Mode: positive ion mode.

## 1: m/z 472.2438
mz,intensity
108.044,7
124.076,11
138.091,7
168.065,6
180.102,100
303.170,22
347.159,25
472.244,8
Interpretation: Tentative composition C25H34N3O6+. A better scan would help confirm this. RT 5.0 min.
Fragment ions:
m/z 472.244 C25H34N3O6+ (precursor)
m/z 347.159 C18H23N2O5+
m/z 303.170 C17H23N2O3+
m/z 180.102 C10H14NO2+
m/z 168.065 C8H10NO3+
m/z 138.091 C8H12NO+
m/z 124.076 C7H10NO+
m/z 108.044 C6H6NO+

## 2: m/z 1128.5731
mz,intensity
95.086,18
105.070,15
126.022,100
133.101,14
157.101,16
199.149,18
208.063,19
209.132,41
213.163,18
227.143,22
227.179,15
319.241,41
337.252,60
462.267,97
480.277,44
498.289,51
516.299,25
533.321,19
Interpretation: Fragments with one fitting formula: 157.101 C12H13+, 133.101 C10H13+, 105.070 C8H9+, 95.086 C7H11+. RT 5.1 min.

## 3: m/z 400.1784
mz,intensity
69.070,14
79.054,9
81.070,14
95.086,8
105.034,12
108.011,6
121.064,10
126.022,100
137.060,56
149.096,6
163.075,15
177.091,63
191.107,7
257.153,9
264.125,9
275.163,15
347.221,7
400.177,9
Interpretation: C19H30NO6S+; most likely C19H29NO6S as [M+H]+. No structure assigned. RT 5.1 min.
Candidates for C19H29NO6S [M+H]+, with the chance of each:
Cc1cc(O)cc2c1OC(C)(CCCC(C)C(=O)NCCS(=O)(=O)O)CC2 (in silico): 17%
something else: 83%
Fragment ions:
m/z 400.177 C19H30NO6S+ (precursor)
m/z 275.163 C17H23O3+
m/z 264.125 C11H22NO4S+
m/z 257.153 C17H21O2+
m/z 191.107 C12H15O2+
m/z 177.091 C11H13O2+
m/z 163.075 C10H11O2+
m/z 149.096 C10H13O+
m/z 137.060 C8H9O2+
m/z 126.022 C2H8NO3S+
m/z 121.064 C8H9O+
m/z 108.011 C2H6NO2S+
m/z 105.034 C7H5O+
m/z 95.086 C7H11+
m/z 81.070 C6H9+
m/z 79.054 C6H7+
m/z 69.070 C5H9+

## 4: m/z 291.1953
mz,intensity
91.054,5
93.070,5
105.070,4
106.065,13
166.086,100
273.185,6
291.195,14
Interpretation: Composition C18H27O3+; not identified further. May be an in-source fragment. Some main peaks are unassigned, so the spectrum may be mixed. RT 5.2 min.

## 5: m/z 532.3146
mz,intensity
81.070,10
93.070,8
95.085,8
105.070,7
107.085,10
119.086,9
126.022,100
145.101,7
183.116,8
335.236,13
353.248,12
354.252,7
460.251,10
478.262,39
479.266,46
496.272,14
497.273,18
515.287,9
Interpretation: C26H47N2O7S+; most likely C26H43NO7S as [M+NH4]+. No structure assigned. The selected precursor is its M+1 isotope peak. RT 5.2 min.

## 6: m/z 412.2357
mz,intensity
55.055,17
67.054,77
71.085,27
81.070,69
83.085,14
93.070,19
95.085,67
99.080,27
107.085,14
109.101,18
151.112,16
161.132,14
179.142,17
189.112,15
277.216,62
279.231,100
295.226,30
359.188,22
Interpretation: C18H38NO7S+; most likely C18H34O7S as [M+NH4]+. No structure assigned. RT 5.2 min.
Fragment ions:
m/z 359.188 C18H31O5S+ (loss of 2 H2O + NH3)
m/z 189.112 C9H17O4+
m/z 179.142 C12H19O+
m/z 161.132 C12H17+
m/z 151.112 C10H15O+
m/z 109.101 C8H13+
m/z 107.085 C8H11+
m/z 99.080 C6H11O+
m/z 95.085 C7H11+
m/z 93.070 C7H9+
m/z 83.085 C6H11+
m/z 81.070 C6H9+
m/z 71.085 C5H11+
m/z 67.054 C5H7+
m/z 55.055 C4H7+

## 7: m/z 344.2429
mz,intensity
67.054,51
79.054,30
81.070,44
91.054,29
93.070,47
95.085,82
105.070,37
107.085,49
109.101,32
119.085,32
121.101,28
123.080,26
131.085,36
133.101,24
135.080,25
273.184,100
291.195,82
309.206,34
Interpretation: Tentatively the lipid FA 18:3;O3 (C18H30O5, [M+NH4]+). RT 5.2 min.
Fragment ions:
m/z 309.206 C18H29O4+ (loss of H2O + NH3)
m/z 291.195 C18H27O3+ (loss of 2 H2O + NH3)
m/z 273.184 C18H25O2+ (loss of H9NO3)
m/z 135.080 C9H11O+
m/z 133.101 C10H13+
m/z 131.085 C10H11+
m/z 123.080 C8H11O+
m/z 121.101 C9H13+
m/z 119.085 C9H11+
m/z 109.101 C8H13+
m/z 107.085 C8H11+
m/z 105.070 C8H9+
m/z 95.085 C7H11+
m/z 93.070 C7H9+
m/z 91.054 C7H7+
m/z 81.070 C6H9+
m/z 79.054 C6H7+
m/z 67.054 C5H7+

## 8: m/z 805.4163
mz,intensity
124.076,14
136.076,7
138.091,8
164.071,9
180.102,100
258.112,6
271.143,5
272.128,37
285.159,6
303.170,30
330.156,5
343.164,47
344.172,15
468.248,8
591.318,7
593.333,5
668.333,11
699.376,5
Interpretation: Fragments with one fitting formula: 138.091 C8H12NO+, 136.076 C8H10NO+, 124.076 C7H10NO+. RT 5.2 min.

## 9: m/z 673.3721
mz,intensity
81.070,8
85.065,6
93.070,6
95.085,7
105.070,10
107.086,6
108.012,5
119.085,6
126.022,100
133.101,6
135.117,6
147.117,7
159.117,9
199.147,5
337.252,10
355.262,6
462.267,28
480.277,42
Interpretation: Tentative composition C33H57N2O10S+. RT 5.3 min.
Fragment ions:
m/z 480.277 C26H42NO5S+
m/z 462.267 C26H40NO4S+
m/z 355.262 C24H35O2+
m/z 199.147 C15H19+
m/z 159.117 C12H15+
m/z 147.117 C11H15+
m/z 135.117 C10H15+
m/z 133.101 C10H13+
m/z 126.022 C2H8NO3S+
m/z 119.085 C9H11+
m/z 108.012 C2H6NO2S+
m/z 107.086 C8H11+
m/z 105.070 C8H9+
m/z 95.085 C7H11+
m/z 93.070 C7H9+
m/z 85.065 C5H9O+
m/z 81.070 C6H9+

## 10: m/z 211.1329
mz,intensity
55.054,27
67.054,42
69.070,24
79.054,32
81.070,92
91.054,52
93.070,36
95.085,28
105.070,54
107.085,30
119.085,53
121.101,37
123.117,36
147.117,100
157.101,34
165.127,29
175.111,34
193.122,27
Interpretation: Tentatively the lipid FA 12:2;O2 (C12H20O4, [M+H-H2O]+). RT 5.3 min.
Fragment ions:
m/z 193.122 C12H17O2+ (loss of H2O)
m/z 175.111 C12H15O+ (loss of 2 H2O)
m/z 165.127 C11H17O+ (loss of CH2O2)
m/z 157.101 C12H13+ (loss of 3 H2O)
m/z 147.117 C11H15+ (loss of CH2O2 + H2O)
m/z 123.117 C9H15+ (loss of C3H4O3)
m/z 121.101 C9H13+ (loss of C3H6O3)
m/z 119.085 C9H11+ (loss of C3H8O3)
m/z 107.085 C8H11+
m/z 105.070 C8H9+
m/z 95.085 C7H11+
m/z 93.070 C7H9+
m/z 91.054 C7H7+
m/z 81.070 C6H9+
m/z 79.054 C6H7+
m/z 69.070 C5H9+
m/z 67.054 C5H7+
m/z 55.054 C4H7+

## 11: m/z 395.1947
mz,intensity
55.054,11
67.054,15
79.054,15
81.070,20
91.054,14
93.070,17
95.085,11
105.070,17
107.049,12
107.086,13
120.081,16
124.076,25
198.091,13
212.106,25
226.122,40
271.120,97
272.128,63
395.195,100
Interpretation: Tentative composition C23H27N2O4+. A better scan would help confirm this. RT 5.3 min.
Fragment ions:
m/z 395.195 C23H27N2O4+ (precursor)
m/z 272.128 C16H18NO3+
m/z 271.120 C16H17NO3+•
m/z 226.122 C15H16NO+
m/z 212.106 C14H14NO+
m/z 198.091 C13H12NO+
m/z 124.076 C7H10NO+
m/z 120.081 C8H10N+
m/z 107.086 C8H11+
m/z 107.049 C7H7O+
m/z 105.070 C8H9+
m/z 95.085 C7H11+
m/z 93.070 C7H9+
m/z 91.054 C7H7+
m/z 81.070 C6H9+
m/z 79.054 C6H7+
m/z 67.054 C5H7+
m/z 55.054 C4H7+

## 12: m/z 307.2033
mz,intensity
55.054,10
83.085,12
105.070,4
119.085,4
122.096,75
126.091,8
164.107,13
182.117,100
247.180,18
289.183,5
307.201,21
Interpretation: Fragments with one fitting formula: 164.107 C10H14NO+, 126.091 C7H12NO+, 122.096 C8H12N+, 83.085 C6H11+, 55.054 C4H7+. RT 5.4 min.

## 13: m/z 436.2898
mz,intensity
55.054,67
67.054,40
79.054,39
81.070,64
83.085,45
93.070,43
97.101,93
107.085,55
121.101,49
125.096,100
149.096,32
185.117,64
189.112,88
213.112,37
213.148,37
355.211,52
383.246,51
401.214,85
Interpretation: C21H42NO8+; most likely C21H38O8 as [M+NH4]+. No structure assigned. Likely class: Fatty Acyls. RT 5.4 min.
Fragment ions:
m/z 355.211 C19H31O6+ (loss of C2H11NO2)
m/z 213.148 C12H21O3+
m/z 213.112 C11H17O4+
m/z 189.112 C9H17O4+
m/z 185.117 C10H17O3+
m/z 149.096 C10H13O+
m/z 125.096 C8H13O+
m/z 121.101 C9H13+
m/z 107.085 C8H11+
m/z 97.101 C7H13+
m/z 93.070 C7H9+
m/z 83.085 C6H11+
m/z 81.070 C6H9+
m/z 79.054 C6H7+
m/z 67.054 C5H7+
m/z 55.054 C4H7+

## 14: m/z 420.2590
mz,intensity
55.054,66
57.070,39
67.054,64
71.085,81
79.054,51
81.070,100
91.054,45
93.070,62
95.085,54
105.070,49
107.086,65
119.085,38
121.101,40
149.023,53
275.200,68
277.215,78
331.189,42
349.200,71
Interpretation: C20H38NO8+; most likely C20H34O8 as [M+NH4]+. No structure assigned. RT 5.4 min.
Candidates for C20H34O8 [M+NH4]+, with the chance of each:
5S-HETE di-endoperoxide, CCCCCC(O)CCC1OOC(C=CC(O)CCCC(=O)O)C2CC1OO2: 15%
something else: 85%
Fragment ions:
m/z 349.200 C20H29O5+ (loss of H9NO3)
m/z 331.189 C20H27O4+ (loss of H11NO4)
m/z 277.215 C18H29O2+
m/z 275.200 C18H27O2+
m/z 149.023 C8H5O3+
m/z 121.101 C9H13+
m/z 119.085 C9H11+
m/z 107.086 C8H11+
m/z 105.070 C8H9+
m/z 95.085 C7H11+
m/z 93.070 C7H9+
m/z 91.054 C7H7+
m/z 81.070 C6H9+
m/z 79.054 C6H7+
m/z 71.085 C5H11+
m/z 67.054 C5H7+
m/z 57.070 C4H9+
m/z 55.054 C4H7+

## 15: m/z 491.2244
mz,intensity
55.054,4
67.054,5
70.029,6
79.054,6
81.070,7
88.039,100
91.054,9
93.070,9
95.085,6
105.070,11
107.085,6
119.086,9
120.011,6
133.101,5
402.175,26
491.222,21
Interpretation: C22H39N2O6S2+; most likely C22H38N2O6S2 as [M+H]+. No structure assigned. RT 5.4 min.
Fragment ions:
m/z 491.222 C22H39N2O6S2+ (precursor)
m/z 402.175 C19H32NO4S2+ (loss of C3H7NO2)
m/z 133.101 C10H13+
m/z 120.011 C3H6NO2S+
m/z 119.086 C9H11+
m/z 107.085 C8H11+
m/z 105.070 C8H9+
m/z 95.085 C7H11+
m/z 93.070 C7H9+
m/z 91.054 C7H7+
m/z 88.039 C3H6NO2+
m/z 81.070 C6H9+
m/z 79.054 C6H7+
m/z 70.029 C3H4NO+
m/z 67.054 C5H7+
m/z 55.054 C4H7+

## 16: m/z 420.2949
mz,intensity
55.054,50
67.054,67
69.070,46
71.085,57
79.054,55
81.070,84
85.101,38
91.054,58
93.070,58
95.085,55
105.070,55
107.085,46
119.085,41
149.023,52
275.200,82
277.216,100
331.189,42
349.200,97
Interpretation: Fragments with one fitting formula: 119.085 C9H11+, 107.085 C8H11+, 105.070 C8H9+, 95.085 C7H11+, 93.070 C7H9+, 91.054 C7H7+, 85.101 C6H13+, 81.070 C6H9+, 79.054 C6H7+, 71.085 C5H11+, 69.070 C5H9+, 67.054 C5H7+, 55.054 C4H7+. RT 5.4 min.

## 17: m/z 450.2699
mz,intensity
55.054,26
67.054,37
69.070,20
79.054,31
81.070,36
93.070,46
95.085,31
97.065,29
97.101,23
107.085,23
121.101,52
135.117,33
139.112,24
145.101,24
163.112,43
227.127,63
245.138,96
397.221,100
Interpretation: C21H40NO9+; most likely C21H36O9 as [M+NH4]+. No structure assigned. RT 5.4 min.
Fragment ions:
m/z 397.221 C21H33O7+ (loss of 2 H2O + NH3)
m/z 245.138 C12H21O5+
m/z 227.127 C12H19O4+
m/z 163.112 C11H15O+
m/z 145.101 C11H13+
m/z 139.112 C9H15O+
m/z 135.117 C10H15+
m/z 121.101 C9H13+
m/z 107.085 C8H11+
m/z 97.101 C7H13+
m/z 97.065 C6H9O+
m/z 95.085 C7H11+
m/z 93.070 C7H9+
m/z 81.070 C6H9+
m/z 79.054 C6H7+
m/z 69.070 C5H9+
m/z 67.054 C5H7+
m/z 55.054 C4H7+

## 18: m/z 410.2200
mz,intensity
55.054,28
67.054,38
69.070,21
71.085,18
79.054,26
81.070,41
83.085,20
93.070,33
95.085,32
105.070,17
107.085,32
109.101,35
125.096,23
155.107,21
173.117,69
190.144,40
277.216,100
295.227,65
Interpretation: Composition C18H36NO7S+; not identified further. RT 5.4 min.
Fragment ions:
m/z 190.144 C9H20NO3+
m/z 173.117 C9H17O3+
m/z 155.107 C9H15O2+
m/z 125.096 C8H13O+
m/z 109.101 C8H13+
m/z 107.085 C8H11+
m/z 105.070 C8H9+
m/z 95.085 C7H11+
m/z 93.070 C7H9+
m/z 83.085 C6H11+
m/z 81.070 C6H9+
m/z 79.054 C6H7+
m/z 71.085 C5H11+
m/z 69.070 C5H9+
m/z 67.054 C5H7+
m/z 55.054 C4H7+

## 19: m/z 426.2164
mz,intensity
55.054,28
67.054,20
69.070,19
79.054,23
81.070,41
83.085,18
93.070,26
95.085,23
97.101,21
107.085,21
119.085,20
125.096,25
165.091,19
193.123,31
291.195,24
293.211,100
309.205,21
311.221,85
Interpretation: Fragments with one fitting formula: 165.091 C10H13O2+, 125.096 C8H13O+, 119.085 C9H11+, 107.085 C8H11+, 97.101 C7H13+, 95.085 C7H11+, 93.070 C7H9+, 83.085 C6H11+, 81.070 C6H9+, 79.054 C6H7+, 69.070 C5H9+, 67.054 C5H7+, 55.054 C4H7+. RT 5.4 min.

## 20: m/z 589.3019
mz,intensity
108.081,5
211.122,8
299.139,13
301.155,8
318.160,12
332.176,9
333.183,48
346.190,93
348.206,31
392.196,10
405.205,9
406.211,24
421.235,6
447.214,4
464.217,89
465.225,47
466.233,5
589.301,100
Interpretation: C33H41N4O6+; most likely C33H40N4O6 as [M+H]+. No structure assigned. RT 5.5 min.
Candidates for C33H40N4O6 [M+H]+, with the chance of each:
CC=C1C(=CC2=NC(=Cc3[nH]c(CC4NC(=O)C(CC)=C4C)c(C)c3CCC(=O)O)C(CCC(=O)O)=C2C)NC(=O)C1C (in silico): 10%
something else: 90%
Fragment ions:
m/z 589.301 C33H41N4O6+ (precursor)
m/z 466.233 C26H32N3O5+
m/z 464.217 C26H30N3O5+
m/z 406.211 C24H28N3O3+
m/z 405.205 C26H29O4+
m/z 392.196 C23H26N3O3+
m/z 348.206 C22H26N3O+
m/z 346.190 C22H24N3O+
m/z 333.183 C21H23N3O+•
m/z 332.176 C21H22N3O+
m/z 318.160 C20H20N3O+
m/z 301.155 C17H21N2O3+
m/z 299.139 C17H19N2O3+
m/z 211.122 C14H15N2+
m/z 108.081 C7H10N+

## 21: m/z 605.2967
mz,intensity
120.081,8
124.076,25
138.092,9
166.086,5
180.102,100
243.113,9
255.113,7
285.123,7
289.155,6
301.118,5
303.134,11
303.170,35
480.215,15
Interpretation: C33H41N4O7+; most likely C33H40N4O7 as [M+H]+. No structure assigned. RT 5.5 min.
Fragment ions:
m/z 480.215 C31H30NO4+
m/z 303.170 C17H23N2O3+
m/z 303.134 C16H19N2O4+
m/z 301.118 C16H17N2O4+
m/z 289.155 C16H21N2O3+
m/z 285.123 C16H17N2O3+
m/z 255.113 C15H15N2O2+
m/z 243.113 C14H15N2O2+
m/z 180.102 C10H14NO2+
m/z 166.086 C9H12NO2+
m/z 138.092 C8H12NO+
m/z 124.076 C7H10NO+
m/z 120.081 C8H10N+

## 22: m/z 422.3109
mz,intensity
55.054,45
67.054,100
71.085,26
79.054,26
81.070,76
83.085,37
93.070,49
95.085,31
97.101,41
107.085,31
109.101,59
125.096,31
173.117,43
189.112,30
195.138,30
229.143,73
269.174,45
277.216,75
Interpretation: Likely the lipid MG 18:1;O3 (C21H40O7, [M+NH4]+). RT 5.5 min.
Fragment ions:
m/z 277.216 C18H29O2+
m/z 229.143 C12H21O4+
m/z 195.138 C12H19O2+
m/z 189.112 C9H17O4+
m/z 173.117 C9H17O3+
m/z 125.096 C8H13O+
m/z 109.101 C8H13+
m/z 107.085 C8H11+
m/z 97.101 C7H13+
m/z 95.085 C7H11+
m/z 93.070 C7H9+
m/z 83.085 C6H11+
m/z 81.070 C6H9+
m/z 79.054 C6H7+
m/z 71.085 C5H11+
m/z 67.054 C5H7+
m/z 55.054 C4H7+

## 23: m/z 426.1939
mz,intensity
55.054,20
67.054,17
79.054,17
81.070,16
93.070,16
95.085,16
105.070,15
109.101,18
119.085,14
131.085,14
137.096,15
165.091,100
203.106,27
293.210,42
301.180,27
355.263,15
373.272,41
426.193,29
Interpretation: Tentative composition C21H32NO6S+. RT 5.6 min.
Fragment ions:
m/z 426.193 C21H32NO6S+ (precursor)
m/z 301.180 C19H25O3+
m/z 293.210 C18H29O3+
m/z 203.106 C13H15O2+
m/z 165.091 C10H13O2+
m/z 137.096 C9H13O+
m/z 131.085 C10H11+
m/z 119.085 C9H11+
m/z 109.101 C8H13+
m/z 105.070 C8H9+
m/z 95.085 C7H11+
m/z 93.070 C7H9+
m/z 81.070 C6H9+
m/z 79.054 C6H7+
m/z 67.054 C5H7+
m/z 55.054 C4H7+

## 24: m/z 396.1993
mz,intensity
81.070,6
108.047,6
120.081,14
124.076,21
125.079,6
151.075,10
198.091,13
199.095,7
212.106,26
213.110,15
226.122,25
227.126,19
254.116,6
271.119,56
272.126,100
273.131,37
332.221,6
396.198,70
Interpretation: Tentative formulas, best first: C18H31NNaO7+ (87% of fragment height). Fragments with one fitting formula: 151.075 C9H11O2+, 124.076 C7H10NO+, 120.081 C8H10N+, 81.070 C6H9+. RT 5.6 min.

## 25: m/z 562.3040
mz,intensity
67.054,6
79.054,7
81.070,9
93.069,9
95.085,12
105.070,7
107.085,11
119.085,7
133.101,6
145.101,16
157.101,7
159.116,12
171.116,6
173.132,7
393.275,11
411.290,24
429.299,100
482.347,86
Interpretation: Tentative composition C27H48NO9S+. RT 5.6 min.
Fragment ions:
m/z 482.347 C27H48NO6+ (loss of SO3)
m/z 173.132 C13H17+
m/z 171.116 C13H15+
m/z 159.116 C12H15+
m/z 157.101 C12H13+
m/z 145.101 C11H13+
m/z 133.101 C10H13+
m/z 119.085 C9H11+
m/z 107.085 C8H11+
m/z 105.070 C8H9+
m/z 95.085 C7H11+
m/z 93.069 C7H9+
m/z 81.070 C6H9+
m/z 79.054 C6H7+
m/z 67.054 C5H7+

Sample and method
Organism or sample type: Mus musculus
Instrument: Q Exactive
Title: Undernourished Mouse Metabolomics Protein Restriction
